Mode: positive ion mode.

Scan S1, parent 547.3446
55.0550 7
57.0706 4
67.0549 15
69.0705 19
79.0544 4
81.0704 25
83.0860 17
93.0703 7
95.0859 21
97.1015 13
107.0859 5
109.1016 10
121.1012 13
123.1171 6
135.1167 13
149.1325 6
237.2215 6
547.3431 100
By mass alone: 149.1325 C11H17+, 123.1171 C9H15+, 121.1012 C9H13+, 109.1016 C8H13+, 107.0859 C8H11+, 97.1015 C7H13+, 95.0859 C7H11+, 93.0703 C7H9+, 83.0860 C6H11+, 81.0704 C6H9+, 79.0544 C6H7+, 69.0705 C5H9+, 67.0549 C5H7+. Retention 56.8 min.

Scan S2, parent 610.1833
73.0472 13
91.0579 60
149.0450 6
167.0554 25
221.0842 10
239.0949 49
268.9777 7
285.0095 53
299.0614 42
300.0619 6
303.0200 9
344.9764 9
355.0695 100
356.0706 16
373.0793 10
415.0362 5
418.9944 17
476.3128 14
Likely siloxane background ion. Retention 56.8 min.

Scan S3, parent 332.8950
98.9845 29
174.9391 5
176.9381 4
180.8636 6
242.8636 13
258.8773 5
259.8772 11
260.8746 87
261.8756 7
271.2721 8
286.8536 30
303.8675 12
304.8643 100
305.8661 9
Likely inorganic or metal-containing ion. Retention 56.8 min.

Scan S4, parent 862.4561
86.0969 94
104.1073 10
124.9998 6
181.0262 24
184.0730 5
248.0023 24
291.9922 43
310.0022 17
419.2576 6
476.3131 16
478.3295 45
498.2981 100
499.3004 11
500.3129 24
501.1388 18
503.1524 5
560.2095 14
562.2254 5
By mass alone: 104.1073 C5H14NO+, 86.0969 C5H12N+. Retention 56.8 min.

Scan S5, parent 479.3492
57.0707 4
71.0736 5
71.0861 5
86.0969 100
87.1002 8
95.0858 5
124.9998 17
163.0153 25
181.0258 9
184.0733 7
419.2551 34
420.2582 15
By mass alone: 95.0858 C7H11+, 86.0969 C5H12N+. Retention 56.9 min.

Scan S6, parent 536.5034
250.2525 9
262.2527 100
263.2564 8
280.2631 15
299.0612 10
The ion is C34H66NO3+. Retention 56.9 min.

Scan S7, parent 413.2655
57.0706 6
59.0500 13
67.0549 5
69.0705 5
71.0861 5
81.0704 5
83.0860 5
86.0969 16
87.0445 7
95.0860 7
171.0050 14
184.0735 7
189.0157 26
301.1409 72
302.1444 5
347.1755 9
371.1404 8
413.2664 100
By mass alone: 95.0860 C7H11+, 87.0445 C4H7O2+, 86.0969 C5H12N+, 83.0860 C6H11+, 81.0704 C6H9+, 71.0861 C5H11+, 69.0705 C5H9+, 67.0549 C5H7+, 57.0706 C4H9+. Retention 56.9 min.

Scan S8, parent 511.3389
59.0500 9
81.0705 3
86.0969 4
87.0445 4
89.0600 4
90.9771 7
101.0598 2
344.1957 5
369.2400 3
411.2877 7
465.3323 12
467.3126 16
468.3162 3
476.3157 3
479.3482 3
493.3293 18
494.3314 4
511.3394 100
Neutral losses: H2O to 493.3293. By mass alone: 101.0598 C5H9O2+, 89.0600 C4H9O2+, 87.0445 C4H7O2+, 86.0969 C5H12N+, 81.0705 C6H9+. Tentative formulas, best first: C27H47N2O7+ (72% of fragment height). Retention 56.9 min.

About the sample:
Source: Vulcanidas insolatus
Instrument: Q Exactive
Preparation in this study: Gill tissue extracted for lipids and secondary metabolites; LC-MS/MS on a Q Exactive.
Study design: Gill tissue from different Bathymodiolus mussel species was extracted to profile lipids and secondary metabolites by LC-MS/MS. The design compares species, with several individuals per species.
Run details: material: gill tissue
Dataset: Bathymodiolus comp
Keywords: metabolomics
